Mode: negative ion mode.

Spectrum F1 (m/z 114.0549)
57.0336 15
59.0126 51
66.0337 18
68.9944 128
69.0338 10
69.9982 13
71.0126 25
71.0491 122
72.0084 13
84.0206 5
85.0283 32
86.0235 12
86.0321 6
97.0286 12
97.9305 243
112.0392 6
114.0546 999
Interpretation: C5H8NO2-; most likely C5H9NO2 as [M-H]-. No structure assigned.

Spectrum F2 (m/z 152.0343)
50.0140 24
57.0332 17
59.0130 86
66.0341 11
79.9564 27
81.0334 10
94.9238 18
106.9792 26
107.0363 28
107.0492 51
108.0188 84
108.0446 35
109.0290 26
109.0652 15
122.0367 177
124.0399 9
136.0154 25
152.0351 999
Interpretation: C7H6NO3-; most likely C7H7NO3 as [M-H]-. No structure assigned.

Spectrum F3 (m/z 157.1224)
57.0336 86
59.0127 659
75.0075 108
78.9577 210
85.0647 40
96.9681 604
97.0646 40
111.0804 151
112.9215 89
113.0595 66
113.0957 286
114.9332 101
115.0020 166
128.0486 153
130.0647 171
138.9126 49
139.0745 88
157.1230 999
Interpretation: C9H17O2-; most likely C9H18O2 as [M-H]-. No structure assigned.

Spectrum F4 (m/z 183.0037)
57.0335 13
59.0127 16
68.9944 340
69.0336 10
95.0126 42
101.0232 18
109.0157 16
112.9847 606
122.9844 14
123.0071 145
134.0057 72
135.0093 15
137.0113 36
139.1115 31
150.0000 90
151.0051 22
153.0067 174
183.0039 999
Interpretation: C6H3N2O5-; most likely C6H4N2O5 as [M-H]-. No structure assigned.

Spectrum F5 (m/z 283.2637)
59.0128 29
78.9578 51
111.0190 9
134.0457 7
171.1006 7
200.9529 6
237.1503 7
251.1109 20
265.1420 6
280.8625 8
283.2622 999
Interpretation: C18H35O2-; most likely C18H36O2 as [M-H]-. No structure assigned.

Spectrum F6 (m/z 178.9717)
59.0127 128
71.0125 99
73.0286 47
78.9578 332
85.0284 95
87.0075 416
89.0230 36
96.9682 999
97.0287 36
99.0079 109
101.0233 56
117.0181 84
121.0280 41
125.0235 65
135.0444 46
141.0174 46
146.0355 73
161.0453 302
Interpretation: Reads as salt cluster ion (C2H5O6PNa-). Confidence 0.95.

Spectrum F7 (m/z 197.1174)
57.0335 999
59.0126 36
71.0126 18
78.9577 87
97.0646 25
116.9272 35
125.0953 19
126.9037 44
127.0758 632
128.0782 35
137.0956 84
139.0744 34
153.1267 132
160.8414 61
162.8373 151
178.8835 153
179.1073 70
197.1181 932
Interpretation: Precursor loses CO2 to 153.1267. Tentative formulas, best first: C11H17O3- (score 0.90, explains 58%). If C11H17O3-: peaks explained: 153.1267 C10H17O-, 137.0956 C9H13O-, 127.0758 C7H11O2-, 57.0335 C3H5O-. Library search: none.

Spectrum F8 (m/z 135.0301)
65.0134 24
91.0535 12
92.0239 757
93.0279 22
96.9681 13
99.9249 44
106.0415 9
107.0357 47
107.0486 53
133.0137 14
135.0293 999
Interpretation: Best ion formula, uncertain: C5H3N4O-. The call may need more than this one scan. Confidence 0.77.
Possible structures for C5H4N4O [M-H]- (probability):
Hypoxanthine, Oc1ncnc2nc[nH]c12 (12%)
2-Hydroxypurine, O=c1ncc2[nH]cnc2[nH]1 (5%)
something else (83%)
Annotated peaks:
135.0293 C5H3N4O- (precursor)
107.0357 C4H3N4- (CO lost)
92.0239 C4H2N3- (HNCO lost)

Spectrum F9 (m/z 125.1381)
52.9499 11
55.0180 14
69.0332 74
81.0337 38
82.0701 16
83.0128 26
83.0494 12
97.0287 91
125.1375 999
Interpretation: Formula: undetermined. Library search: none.

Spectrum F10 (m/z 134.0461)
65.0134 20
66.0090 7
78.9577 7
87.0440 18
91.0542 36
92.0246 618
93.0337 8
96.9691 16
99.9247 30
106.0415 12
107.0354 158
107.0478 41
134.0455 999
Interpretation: Best ion formula, uncertain: C4H8NO4-. Another ion of the same compound would help confirm this.

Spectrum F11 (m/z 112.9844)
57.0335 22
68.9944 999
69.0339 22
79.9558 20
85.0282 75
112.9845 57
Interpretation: Likely Trifluoroacetic acid, O=C(O)C(F)(F)F (C2HF3O2, [M-H]-). Likely class: Carboxylic acids and derivatives. Confidence 0.82.
Possible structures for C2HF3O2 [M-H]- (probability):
Trifluoroacetic acid, O=C(O)C(F)(F)F (82%)
something else (18%)
Annotated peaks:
112.9845 C2F3O2- (precursor)
68.9944 CF3- (CO2 lost)

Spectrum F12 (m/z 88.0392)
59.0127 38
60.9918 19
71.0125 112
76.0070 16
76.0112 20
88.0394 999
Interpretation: C3H6NO2-; most likely C3H7NO2 as [M-H]-. No structure assigned. This scan alone may not settle the call. Confidence 0.81.
Annotated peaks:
88.0394 C3H6NO2- (precursor)
71.0125 C3H3O2- (NH3 lost)
59.0127 C2H3O2- (CH3N lost)

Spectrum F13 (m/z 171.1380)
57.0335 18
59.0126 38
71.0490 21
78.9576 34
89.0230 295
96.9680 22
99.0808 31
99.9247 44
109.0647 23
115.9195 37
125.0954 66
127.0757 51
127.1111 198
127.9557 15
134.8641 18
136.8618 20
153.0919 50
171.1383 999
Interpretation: C10H19O2-; most likely C10H20O2 as [M-H]-. No structure assigned.

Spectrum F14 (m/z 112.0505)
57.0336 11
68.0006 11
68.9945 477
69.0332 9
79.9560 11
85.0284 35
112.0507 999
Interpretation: Best ion formula, uncertain: C4H6N3O-.

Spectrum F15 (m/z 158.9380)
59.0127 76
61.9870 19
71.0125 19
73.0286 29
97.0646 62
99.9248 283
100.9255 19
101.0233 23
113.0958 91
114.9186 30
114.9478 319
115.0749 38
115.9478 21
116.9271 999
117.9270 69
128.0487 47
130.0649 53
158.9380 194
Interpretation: Reads as iron adduct ion (FeC3H3O4-). Confidence 0.95.

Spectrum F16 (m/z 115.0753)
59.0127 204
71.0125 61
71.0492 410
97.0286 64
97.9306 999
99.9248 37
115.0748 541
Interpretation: Precursor loses C4H8 to 59.0127. Low-mass fragments fit 71.0125 C3H3O2-, 59.0127 C2H3O2-. Formula: undetermined. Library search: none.

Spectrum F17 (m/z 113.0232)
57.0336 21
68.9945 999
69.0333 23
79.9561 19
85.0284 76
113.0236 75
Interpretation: C5H5O3-; most likely C5H6O3 as [M-H]-. No structure assigned. Some main peaks are unassigned, so the spectrum may be mixed.

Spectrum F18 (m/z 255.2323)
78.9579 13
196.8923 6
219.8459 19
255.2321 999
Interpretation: Best ion formula, uncertain: C16H31O2-.

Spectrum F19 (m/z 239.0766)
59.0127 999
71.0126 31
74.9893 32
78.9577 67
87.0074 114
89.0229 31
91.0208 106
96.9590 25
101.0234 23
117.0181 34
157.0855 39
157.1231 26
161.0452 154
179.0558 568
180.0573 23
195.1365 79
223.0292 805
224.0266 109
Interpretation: Composition C8H15O8-; not identified further.

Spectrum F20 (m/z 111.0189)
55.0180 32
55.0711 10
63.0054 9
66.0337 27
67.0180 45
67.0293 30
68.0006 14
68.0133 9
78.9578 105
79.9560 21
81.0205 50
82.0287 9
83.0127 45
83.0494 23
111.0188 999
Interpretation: C4H3N2O2-; most likely C4H4N2O2 as [M-H]-. No structure assigned.

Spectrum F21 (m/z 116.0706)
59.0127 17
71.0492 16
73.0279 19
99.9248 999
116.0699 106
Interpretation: Composition C5H10NO2-; not identified further. Some main peaks are unassigned, so the spectrum may be mixed.

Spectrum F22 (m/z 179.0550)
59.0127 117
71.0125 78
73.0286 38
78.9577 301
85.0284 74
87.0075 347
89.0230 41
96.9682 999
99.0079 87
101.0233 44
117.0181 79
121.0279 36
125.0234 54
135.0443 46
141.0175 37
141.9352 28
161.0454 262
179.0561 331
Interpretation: Composition C6H11O6-; not identified further. Some main peaks are unassigned, so the spectrum may be mixed.

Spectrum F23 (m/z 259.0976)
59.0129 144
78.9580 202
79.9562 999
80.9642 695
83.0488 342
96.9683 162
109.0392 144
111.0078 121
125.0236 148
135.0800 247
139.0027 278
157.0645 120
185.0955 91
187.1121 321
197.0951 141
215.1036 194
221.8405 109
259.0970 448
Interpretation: Composition C15H15O4-; not identified further. Some main peaks are unassigned, so the spectrum may be mixed.

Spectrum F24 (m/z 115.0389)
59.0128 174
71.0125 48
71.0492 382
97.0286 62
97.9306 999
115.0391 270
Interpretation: C5H7O3-; most likely C5H8O3 as [M-H]-. No structure assigned.

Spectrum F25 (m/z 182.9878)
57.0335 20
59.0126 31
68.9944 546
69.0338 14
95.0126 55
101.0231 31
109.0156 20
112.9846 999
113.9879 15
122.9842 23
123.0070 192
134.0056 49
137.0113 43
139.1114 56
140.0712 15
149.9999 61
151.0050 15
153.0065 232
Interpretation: Composition C3HF6O2-; not identified further. This scan alone may not settle the call. Confidence 0.95.
Annotated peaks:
112.9846 C2F3O2- (CHF3 lost)
68.9944 CF3-

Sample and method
Organism listed for the study: Rattus norvegicus
Mass spectrometer: Thermo Q Exactive HF-X Orbitrap
Method: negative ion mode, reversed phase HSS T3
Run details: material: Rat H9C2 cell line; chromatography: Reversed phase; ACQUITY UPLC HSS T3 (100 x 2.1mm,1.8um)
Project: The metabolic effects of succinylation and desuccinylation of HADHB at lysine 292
